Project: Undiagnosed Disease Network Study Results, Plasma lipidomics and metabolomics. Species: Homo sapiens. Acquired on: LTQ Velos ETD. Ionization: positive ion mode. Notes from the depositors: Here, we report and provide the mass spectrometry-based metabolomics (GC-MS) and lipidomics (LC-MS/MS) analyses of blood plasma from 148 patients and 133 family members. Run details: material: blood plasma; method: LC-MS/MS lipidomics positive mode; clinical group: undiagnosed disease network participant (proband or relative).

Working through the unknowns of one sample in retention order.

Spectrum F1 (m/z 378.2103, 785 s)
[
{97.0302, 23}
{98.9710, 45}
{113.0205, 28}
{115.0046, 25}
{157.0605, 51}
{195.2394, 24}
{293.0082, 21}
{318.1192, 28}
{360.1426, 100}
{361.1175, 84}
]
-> Small ions: 157.0605 C6H9N2O3+.

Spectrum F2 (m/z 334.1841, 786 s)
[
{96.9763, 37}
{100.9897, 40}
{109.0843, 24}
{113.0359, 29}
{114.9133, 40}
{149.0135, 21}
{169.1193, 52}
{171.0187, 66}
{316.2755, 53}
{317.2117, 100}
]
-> No annotation.

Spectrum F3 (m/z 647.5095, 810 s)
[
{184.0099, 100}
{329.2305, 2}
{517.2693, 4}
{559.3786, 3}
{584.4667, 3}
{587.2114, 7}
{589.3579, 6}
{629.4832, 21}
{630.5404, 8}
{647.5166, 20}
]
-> Tentative composition C35H72N2O6P+. A better scan would help confirm this.

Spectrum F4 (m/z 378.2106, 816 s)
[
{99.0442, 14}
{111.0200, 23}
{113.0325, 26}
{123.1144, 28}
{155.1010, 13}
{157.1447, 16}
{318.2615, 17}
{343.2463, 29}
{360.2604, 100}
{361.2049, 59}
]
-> Tentative composition C17H32NO8+. A better scan would help confirm this.

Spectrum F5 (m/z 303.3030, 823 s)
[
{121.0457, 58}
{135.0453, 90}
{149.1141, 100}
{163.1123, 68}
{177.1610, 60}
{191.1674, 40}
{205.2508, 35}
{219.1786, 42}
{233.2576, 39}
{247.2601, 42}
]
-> Ion formula C22H39+; adduct and structure open. A better scan would help confirm this. Much of the strong signal is not assigned to this ion.

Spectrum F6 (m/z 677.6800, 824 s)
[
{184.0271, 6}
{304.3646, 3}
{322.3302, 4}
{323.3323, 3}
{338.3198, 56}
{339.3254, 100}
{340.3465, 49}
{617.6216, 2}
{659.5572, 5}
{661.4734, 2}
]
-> Tentative composition C44H87N2O2+. What was isolated is the M+2 isotope of that ion.

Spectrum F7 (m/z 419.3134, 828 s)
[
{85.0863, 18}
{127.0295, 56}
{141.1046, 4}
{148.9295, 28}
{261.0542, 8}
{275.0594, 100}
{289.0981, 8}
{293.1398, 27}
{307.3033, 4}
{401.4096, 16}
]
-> Ion formula C26H43O4+; adduct and structure open. A better scan would help confirm this. Much of the strong signal is not assigned to this ion.

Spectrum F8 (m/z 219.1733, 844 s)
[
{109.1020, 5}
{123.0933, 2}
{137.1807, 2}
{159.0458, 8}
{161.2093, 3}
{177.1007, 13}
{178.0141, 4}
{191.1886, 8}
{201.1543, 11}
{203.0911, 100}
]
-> Tentative composition C15H23O+. A better scan would help confirm this. Much of the strong signal is not assigned to this ion.

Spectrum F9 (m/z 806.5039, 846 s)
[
{219.1112, 1}
{241.0909, 9}
{370.1494, 53} C18H23N2NaO5+•
{588.3177, 100} C36H43N3NaO3+
]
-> Ion C48H69N3NaO6+, likely [M+Na]+ of C48H69N3O6; structure open. Likely class: Benzene and substituted derivatives. A better scan would help confirm this. (p = 0.75).
Ranked candidates for C48H69N3O6 [M+Na]+: Irganox 3114, CC(C)(C)c1cc(Cn2c(=O)n(Cc3cc(C(C)(C)C)c(O)c(C(C)(C)C)c3)c(=O)n(Cc3cc(C(C)(C)C)c(O)c(C(C)(C)C)c3)c2=O)cc(C(C)(C)C)c1O 30%; none of these 70%

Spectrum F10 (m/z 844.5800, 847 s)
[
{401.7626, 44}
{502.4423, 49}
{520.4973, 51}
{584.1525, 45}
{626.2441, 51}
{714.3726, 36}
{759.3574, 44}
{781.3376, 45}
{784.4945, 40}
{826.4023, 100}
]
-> Tentative composition C49H83NO8P+. A better scan would help confirm this.

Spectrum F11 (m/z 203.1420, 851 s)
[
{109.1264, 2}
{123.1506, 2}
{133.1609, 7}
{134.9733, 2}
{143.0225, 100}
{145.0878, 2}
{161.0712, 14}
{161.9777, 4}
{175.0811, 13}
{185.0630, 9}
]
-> Tentative composition C14H19O+. May be an in-source fragment. Much of the strong signal is not assigned to this ion.

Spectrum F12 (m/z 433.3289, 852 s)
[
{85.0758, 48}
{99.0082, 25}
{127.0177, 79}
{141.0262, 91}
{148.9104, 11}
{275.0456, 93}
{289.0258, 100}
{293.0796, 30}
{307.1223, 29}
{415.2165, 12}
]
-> Tentative composition C27H45O4+. A better scan would help confirm this. Much of the strong signal is not assigned to this ion.

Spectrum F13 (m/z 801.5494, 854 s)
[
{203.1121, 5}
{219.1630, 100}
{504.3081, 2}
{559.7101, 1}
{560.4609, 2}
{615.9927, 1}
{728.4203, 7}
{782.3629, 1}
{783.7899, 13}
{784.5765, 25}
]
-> Tentative composition C48H73N4O6+. Another ion of the same compound would help confirm this.

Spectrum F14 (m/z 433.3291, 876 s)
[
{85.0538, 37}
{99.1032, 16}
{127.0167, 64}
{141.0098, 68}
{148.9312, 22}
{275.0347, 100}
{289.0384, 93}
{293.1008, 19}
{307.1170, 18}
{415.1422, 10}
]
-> Tentative composition C27H45O4+. A better scan would help confirm this. Much of the strong signal is not assigned to this ion.

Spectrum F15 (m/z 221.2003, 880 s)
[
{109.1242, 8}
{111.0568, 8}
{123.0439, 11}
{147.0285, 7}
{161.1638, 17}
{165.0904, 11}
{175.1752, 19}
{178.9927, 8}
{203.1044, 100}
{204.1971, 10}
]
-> Unassigned.

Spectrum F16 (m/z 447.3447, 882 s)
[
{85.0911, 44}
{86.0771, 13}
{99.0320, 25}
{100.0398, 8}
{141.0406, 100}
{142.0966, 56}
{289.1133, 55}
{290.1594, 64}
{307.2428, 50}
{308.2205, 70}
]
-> Tentative composition C28H47O4+. A better scan would help confirm this. Much of the strong signal is not assigned to this ion.

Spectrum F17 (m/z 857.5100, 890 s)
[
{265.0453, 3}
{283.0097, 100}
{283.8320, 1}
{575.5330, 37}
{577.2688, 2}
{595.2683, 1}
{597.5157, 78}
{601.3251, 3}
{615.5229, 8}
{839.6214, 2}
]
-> Tentative composition C43H79NaO13P+. A better scan would help confirm this.

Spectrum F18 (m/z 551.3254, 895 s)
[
{327.0766, 3}
{383.1394, 28} C22H24O4P+ loss of C12H24
{439.2015, 100} C26H32O4P+ loss of C8H16
{495.2640, 17} C30H40O4P+ loss of C4H8
]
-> [M+H]+ of C34H47O4P; best candidate, uncertain: bis(2,4-ditert-butylphenyl) phenyl phosphate, CC(C)(C)c1ccc(OP(=O)(Oc2ccccc2)Oc2ccc(C(C)(C)C)cc2C(C)(C)C)c(C(C)(C)C)c1. Likely class: Organic phosphoric acids and derivatives. (p = 0.55).
Ranked candidates for C34H47O4P [M+H]+: bis(2,4-ditert-butylphenyl) phenyl phosphate, CC(C)(C)c1ccc(OP(=O)(Oc2ccccc2)Oc2ccc(C(C)(C)C)cc2C(C)(C)C)c(C(C)(C)C)c1 55%; none of these 45%

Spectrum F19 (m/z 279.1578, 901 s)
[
{95.0847, 14} C7H11+ loss of C9H12O4
{109.1006, 13} C8H13+ loss of C8H10O4
{121.1008, 11} C9H13+ loss of C7H10O4
{137.0964, 11} C9H13O+ loss of C7H10O3
{149.0228, 85} C8H5O3+ loss of C8H18O
{191.1044, 11}
{219.1856, 13}
{261.1476, 17} C16H21O3+ loss of H2O
{261.2203, 14}
{279.1557, 100} precursor
]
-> Ion C16H23O4+, likely [M+H]+ of C16H22O4; structure open. (p = 0.84).
Ranked candidates for C16H22O4 [M+H]+: Dibutyl phthalate, CCCCOC(=O)c1ccccc1C(=O)OCCCC 20%; Octyl hydrogen phthalate, CCCCCCCCOC(=O)c1ccccc1C(=O)O 4%; none of these 76%

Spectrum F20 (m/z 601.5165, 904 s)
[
{95.0851, 40} C7H11+
{97.1007, 14} C7H13+
{107.0851, 12} C8H11+
{109.1008, 27} C8H13+
{121.1008, 23} C9H13+
{123.1165, 17} C9H15+
{135.1166, 21} C10H15+
{263.2364, 14} C18H31O+
{265.2519, 18} C18H33O+
{601.5173, 100} precursor
]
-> Ion C39H69O4+, likely [M+H-H2O]+ of C39H70O5; structure open. (p = 0.84)

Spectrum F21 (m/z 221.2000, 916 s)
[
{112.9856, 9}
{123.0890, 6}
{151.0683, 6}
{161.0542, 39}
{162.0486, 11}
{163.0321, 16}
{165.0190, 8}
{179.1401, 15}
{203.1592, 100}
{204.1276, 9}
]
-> Not annotated.

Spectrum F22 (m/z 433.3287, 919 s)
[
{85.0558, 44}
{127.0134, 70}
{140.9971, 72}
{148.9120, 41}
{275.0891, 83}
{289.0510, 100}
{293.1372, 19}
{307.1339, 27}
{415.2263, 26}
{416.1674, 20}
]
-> Tentative composition C27H45O4+. A better scan would help confirm this. Much of the strong signal is not assigned to this ion.

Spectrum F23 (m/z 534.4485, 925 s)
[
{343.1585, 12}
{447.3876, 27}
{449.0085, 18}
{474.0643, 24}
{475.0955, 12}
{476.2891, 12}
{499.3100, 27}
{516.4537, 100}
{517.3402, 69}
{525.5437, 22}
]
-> Tentative composition C33H60NO4+. A better scan would help confirm this. Much of the strong signal is not assigned to this ion.

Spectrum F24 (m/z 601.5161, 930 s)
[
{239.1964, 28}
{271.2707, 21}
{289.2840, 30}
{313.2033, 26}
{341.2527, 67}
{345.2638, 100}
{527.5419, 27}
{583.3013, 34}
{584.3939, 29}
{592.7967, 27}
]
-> Ion formula C39H69O4+; adduct and structure open. A better scan would help confirm this. Much of the strong signal is not assigned to this ion.

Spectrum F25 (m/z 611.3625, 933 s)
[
{387.1129, 1}
{443.1759, 18} C28H28O3P+ loss of C12H24
{499.2376, 100} C32H36O3P+ loss of C8H16
{555.3005, 17} C36H44O3P+ loss of C4H8
{611.3630, 1} precursor
]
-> Tentative composition C40H52O3P+. Likely class: Benzene and substituted derivatives. (p = 0.66).
Ranked candidates for C40H51O3P [M+H]+: CC(C)(C)c1ccc(OP(Oc2ccc(-c3ccccc3)cc2)Oc2ccc(C(C)(C)C)cc2C(C)(C)C)c(C(C)(C)C)c1 (in silico) 10%; none of these 90%

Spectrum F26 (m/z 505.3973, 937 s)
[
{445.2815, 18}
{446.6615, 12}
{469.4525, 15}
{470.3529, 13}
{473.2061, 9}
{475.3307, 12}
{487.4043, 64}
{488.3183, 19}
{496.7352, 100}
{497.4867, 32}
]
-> Tentative composition C30H53N2O4+. A better scan would help confirm this. Much of the strong signal is not assigned to this ion.

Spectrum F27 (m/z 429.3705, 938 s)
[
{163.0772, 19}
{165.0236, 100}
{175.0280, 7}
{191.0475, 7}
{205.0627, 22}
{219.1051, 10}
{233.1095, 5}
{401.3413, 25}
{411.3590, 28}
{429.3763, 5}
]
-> Tentative composition C29H49O2+. Much of the strong signal is not assigned to this ion.

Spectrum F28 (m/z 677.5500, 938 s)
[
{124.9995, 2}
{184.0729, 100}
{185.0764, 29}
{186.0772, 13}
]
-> Likely inorganic or metal-containing ion. A better scan would help confirm this. (p = 0.78)

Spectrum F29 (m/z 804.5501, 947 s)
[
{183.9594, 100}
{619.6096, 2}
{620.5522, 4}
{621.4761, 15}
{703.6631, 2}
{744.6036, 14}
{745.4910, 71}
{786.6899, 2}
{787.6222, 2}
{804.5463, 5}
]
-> Tentative composition C46H79NO8P+. Another ion of the same compound would help confirm this. Much of the strong signal is not assigned to this ion.

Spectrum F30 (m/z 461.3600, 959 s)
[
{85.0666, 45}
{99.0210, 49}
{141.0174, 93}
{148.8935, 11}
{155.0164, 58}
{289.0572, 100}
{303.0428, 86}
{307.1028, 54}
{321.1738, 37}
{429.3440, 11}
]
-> Tentative composition C29H49O4+. A better scan would help confirm this. Much of the strong signal is not assigned to this ion.

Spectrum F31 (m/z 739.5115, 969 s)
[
{162.9552, 100} C2H5KO4P+
{184.0726, 59}
{185.0764, 6}
{186.0771, 2}
{444.2169, 12}
{500.4802, 5} C34H62NO+
{518.4930, 4}
{556.4469, 8}
{680.4384, 37} C36H68KNO6P+ loss of C3H9N
{739.5186, 3} precursor
]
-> Probably SM 34:2;O2, C39H77N2O6P, as [M+K]+. (p = 0.79)

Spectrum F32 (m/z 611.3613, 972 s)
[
{443.1763, 13} C28H28O3P+ loss of C12H24
{499.2382, 100} C32H36O3P+ loss of C8H16
{500.2412, 4}
{555.3013, 25} C36H44O3P+ loss of C4H8
{556.3026, 1}
{611.3631, 2} precursor
]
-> Tentative composition C40H52O3P+. Likely class: Benzene and substituted derivatives. (p = 0.66).
Ranked candidates for C40H51O3P [M+H]+: CC(C)(C)c1ccc(OP(Oc2ccc(-c3ccccc3)cc2)Oc2ccc(C(C)(C)C)cc2C(C)(C)C)c(C(C)(C)C)c1 (in silico) 10%; none of these 90%

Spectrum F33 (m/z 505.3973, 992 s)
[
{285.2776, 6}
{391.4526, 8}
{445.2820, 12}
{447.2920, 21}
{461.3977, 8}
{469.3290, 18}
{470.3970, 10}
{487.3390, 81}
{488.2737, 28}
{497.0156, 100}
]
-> Tentative composition C30H53N2O4+. A better scan would help confirm this. Much of the strong signal is not assigned to this ion.

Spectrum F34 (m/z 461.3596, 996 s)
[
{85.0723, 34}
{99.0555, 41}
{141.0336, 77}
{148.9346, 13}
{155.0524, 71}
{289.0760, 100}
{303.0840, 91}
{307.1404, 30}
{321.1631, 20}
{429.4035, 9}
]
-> Tentative composition C29H49O4+. A better scan would help confirm this. Much of the strong signal is not assigned to this ion.
